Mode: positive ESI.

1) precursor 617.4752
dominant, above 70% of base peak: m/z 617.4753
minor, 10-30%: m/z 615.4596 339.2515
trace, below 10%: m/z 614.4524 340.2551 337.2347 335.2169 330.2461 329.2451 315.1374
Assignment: Ion C36H66NaO6+, likely [M+Na]+ of C36H66O6; structure open. Observed at 345 s.

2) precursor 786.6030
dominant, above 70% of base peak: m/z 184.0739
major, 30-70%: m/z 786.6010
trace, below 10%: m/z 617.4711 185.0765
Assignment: Ion formula probably C44H85NO8P+. Class: Glycerophospholipids. Estimated probability 0.89. Observed at 340 s.

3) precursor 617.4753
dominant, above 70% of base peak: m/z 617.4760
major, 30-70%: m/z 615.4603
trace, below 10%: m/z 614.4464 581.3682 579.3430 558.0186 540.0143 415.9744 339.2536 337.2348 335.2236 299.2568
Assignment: Ion formula probably C36H66NaO6+. Observed at 342 s.

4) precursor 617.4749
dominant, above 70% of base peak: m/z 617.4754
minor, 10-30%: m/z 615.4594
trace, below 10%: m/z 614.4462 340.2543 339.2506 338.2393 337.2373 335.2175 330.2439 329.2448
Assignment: Ion C36H66NaO6+, likely [M+Na]+ of C36H66O6; structure open. Observed at 344 s.

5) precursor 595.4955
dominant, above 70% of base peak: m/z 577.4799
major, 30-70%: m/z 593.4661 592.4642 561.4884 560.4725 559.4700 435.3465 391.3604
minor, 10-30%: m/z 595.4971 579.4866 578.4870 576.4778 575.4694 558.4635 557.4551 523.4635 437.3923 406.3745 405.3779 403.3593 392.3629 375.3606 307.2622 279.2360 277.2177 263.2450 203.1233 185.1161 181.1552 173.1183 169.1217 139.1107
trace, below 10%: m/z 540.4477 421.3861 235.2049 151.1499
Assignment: Ion formula probably C36H67O6+. Estimated probability 0.57. Observed at 340 s.
Fragment ions: 139.1107 = C9H15O+ | 151.1499 = C11H19+ | 169.1217 = C10H17O2+ | 173.1183 = C9H17O3+ | 185.1161 = C10H17O3+ | 235.2049 = C16H27O+ | 277.2177 = C18H29O2+ | 307.2622 = C20H35O2+ | 375.3606 = C26H47O+ | 391.3604 = C26H47O2+ | 403.3593 = C27H47O2+ | 435.3465 = C27H47O4+ | 559.4700 = C36H63O4+ (2 H2O lost) | 577.4799 = C36H65O5+ (H2O lost) | 595.4971 = precursor

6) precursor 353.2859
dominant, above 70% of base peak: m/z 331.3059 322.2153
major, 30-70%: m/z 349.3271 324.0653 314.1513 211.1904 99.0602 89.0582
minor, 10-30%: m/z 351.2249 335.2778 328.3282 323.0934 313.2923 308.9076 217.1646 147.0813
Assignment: Neutral losses: H2O to 335.2778. Fragments with one fitting formula: 89.0582 C4H9O2+. Often a marker: 89.0582 (polyethylene glycol unit); isomers are possible. No confident formula. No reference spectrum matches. Observed at 345 s.

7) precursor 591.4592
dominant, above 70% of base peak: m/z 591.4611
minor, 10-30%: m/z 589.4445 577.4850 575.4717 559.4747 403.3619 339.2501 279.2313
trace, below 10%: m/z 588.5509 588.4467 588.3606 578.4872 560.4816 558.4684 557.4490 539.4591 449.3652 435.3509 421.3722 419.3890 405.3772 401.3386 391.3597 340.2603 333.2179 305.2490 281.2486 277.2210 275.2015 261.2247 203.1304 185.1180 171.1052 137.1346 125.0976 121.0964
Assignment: No confident formula. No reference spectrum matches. Observed at 342 s.

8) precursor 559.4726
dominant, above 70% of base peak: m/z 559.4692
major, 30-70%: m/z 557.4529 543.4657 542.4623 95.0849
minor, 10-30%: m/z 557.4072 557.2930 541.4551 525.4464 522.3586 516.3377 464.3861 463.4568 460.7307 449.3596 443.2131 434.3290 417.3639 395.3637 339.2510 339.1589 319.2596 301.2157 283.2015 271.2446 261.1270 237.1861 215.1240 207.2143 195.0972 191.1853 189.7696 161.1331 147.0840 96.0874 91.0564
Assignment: Ion formula probably C36H63O4+. A better scan would help confirm this. Observed at 341 s.

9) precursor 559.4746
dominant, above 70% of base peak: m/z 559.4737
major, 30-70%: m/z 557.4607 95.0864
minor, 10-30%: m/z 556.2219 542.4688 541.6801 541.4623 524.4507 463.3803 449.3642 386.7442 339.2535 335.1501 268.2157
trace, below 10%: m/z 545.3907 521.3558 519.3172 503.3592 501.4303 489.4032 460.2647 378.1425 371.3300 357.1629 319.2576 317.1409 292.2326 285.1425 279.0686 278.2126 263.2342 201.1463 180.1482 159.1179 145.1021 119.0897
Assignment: Ion formula probably C36H63O4+. A better scan would help confirm this. Observed at 340 s.

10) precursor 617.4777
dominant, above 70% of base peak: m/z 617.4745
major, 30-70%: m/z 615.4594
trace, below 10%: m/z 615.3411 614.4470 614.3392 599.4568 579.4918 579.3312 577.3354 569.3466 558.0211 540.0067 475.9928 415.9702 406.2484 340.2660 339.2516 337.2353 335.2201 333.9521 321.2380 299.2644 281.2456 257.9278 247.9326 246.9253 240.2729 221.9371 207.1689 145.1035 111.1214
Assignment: Ion formula probably C36H66NaO6+. Observed at 341 s.

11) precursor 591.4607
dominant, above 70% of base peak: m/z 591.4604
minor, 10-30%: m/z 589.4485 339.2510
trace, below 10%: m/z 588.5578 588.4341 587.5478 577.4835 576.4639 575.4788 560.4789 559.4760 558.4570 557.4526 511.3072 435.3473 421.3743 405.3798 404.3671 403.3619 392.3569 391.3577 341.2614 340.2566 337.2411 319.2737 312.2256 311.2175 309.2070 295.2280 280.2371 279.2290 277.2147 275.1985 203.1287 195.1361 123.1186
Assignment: Ion formula probably C36H63O6+. A better scan would help confirm this. Observed at 343 s.

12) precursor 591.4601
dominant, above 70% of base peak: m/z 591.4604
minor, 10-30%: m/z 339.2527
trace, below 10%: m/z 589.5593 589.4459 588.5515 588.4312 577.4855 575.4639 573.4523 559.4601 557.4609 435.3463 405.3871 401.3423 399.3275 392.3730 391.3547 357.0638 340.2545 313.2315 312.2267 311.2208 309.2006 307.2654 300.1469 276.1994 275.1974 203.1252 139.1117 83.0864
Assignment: Ion formula probably C36H63O6+. A better scan would help confirm this. Estimated probability 0.73. Observed at 344 s.
Fragment ions: 275.1974 = C18H27O2+ | 307.2654 = C20H35O2+ | 311.2208 = C18H31O4+ | 339.2527 = C20H35O4+ | 391.3547 = C26H47O2+ | 591.4604 = precursor

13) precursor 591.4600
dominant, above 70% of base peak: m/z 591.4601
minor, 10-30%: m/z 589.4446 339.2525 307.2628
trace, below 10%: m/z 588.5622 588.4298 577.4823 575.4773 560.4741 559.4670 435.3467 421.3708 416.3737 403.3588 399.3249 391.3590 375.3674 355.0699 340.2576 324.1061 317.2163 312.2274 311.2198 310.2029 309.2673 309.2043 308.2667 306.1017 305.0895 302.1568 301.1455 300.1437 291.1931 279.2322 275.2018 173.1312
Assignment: Ion formula probably C36H63O6+. A better scan would help confirm this. Observed at 345 s.

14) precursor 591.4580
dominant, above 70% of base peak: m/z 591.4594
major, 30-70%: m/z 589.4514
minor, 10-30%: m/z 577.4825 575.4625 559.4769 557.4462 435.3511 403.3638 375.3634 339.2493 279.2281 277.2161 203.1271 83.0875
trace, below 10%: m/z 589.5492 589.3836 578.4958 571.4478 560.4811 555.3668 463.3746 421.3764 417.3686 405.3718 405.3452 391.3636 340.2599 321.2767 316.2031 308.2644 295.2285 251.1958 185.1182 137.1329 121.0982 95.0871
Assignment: Ion formula probably C36H63O6+. A better scan would help confirm this. Observed at 340 s.

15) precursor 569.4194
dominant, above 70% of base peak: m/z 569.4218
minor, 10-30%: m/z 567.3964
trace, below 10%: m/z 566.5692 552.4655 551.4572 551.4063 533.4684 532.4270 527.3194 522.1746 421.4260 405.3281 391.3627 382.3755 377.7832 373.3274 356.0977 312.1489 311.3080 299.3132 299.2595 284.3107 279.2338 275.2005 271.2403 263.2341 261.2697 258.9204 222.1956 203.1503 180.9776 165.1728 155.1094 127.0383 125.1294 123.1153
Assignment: Ion formula probably C34H58NaO5+. This ion alone may not settle the call. Observed at 342 s.

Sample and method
Species: Homo sapiens
Instrument: maXis
Study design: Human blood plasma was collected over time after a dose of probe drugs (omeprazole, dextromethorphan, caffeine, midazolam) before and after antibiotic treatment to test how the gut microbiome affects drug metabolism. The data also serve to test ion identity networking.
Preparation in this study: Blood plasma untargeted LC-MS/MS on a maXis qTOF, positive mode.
This injection: method: LC-MS/MS positive mode maXis; time: 240 min after dosing; clinical group: after antibiotics; material: blood plasma; treatment: probe drugs (omeprazole, dextromethorphan, caffeine, midazolam)
Title: INN - Drug Metabolism Blood
Accession: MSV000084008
